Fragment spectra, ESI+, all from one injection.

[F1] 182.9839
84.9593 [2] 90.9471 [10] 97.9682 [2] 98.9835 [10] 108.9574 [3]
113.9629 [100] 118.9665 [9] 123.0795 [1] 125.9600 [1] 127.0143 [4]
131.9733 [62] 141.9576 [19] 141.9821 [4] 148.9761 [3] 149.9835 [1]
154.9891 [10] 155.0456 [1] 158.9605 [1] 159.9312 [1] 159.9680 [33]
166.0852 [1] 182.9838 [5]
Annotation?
Reads as inorganic or metal-containing ion. Confidence 0.80. Eluted at 5.3 min.

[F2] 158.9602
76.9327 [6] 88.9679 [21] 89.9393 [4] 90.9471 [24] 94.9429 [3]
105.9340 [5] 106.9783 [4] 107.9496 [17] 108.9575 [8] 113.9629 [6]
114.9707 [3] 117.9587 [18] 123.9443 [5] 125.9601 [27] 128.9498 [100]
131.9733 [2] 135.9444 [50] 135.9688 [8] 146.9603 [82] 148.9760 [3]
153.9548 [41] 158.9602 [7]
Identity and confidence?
Reads as inorganic or metal-containing ion. Confidence 0.80. Eluted at 5.3 min.

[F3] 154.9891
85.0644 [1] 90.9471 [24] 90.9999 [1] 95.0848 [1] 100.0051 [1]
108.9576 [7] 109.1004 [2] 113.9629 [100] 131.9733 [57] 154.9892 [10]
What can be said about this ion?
Reads as inorganic or metal-containing ion. Confidence 0.80. Eluted at 5.3 min.

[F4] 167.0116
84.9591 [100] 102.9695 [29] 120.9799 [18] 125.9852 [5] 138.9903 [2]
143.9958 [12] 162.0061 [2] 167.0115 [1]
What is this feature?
Reads as inorganic or metal-containing ion. Confidence 0.80. Eluted at 5.3 min.

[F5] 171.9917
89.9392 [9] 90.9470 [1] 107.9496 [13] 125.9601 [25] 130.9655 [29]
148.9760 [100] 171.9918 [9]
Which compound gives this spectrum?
Reads as inorganic or metal-containing ion. Confidence 0.80. Eluted at 5.3 min.

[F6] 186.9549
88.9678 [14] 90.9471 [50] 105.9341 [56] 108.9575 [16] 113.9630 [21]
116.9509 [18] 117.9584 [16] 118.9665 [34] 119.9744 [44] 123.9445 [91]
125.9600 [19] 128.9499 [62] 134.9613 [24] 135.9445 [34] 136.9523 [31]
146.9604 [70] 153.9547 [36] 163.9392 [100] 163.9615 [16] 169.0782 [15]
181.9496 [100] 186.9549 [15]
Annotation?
Reads as inorganic or metal-containing ion. Confidence 0.80. Eluted at 5.3 min.

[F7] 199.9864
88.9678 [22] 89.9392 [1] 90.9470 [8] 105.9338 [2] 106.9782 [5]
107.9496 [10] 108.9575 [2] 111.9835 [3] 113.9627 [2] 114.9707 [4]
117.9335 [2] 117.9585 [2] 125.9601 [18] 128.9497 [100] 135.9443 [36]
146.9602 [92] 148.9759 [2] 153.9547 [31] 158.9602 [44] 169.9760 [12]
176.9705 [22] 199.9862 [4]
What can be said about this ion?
Reads as inorganic or metal-containing ion. Confidence 0.80. Eluted at 5.3 min.

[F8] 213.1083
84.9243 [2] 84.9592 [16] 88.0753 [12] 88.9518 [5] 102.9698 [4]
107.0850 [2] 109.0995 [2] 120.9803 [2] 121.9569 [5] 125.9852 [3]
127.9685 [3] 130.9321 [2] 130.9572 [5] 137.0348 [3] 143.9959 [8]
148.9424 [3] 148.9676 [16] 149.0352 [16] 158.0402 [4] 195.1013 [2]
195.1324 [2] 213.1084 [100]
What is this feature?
Best ion formula, uncertain: C9H18NaO4+. This ion alone may not settle the call. Eluted at 5.3 min.

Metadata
Instrument: Q Exactive
Study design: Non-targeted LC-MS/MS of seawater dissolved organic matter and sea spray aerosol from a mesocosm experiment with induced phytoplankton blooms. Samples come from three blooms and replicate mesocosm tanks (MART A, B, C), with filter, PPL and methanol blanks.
Run type: blank
Dataset: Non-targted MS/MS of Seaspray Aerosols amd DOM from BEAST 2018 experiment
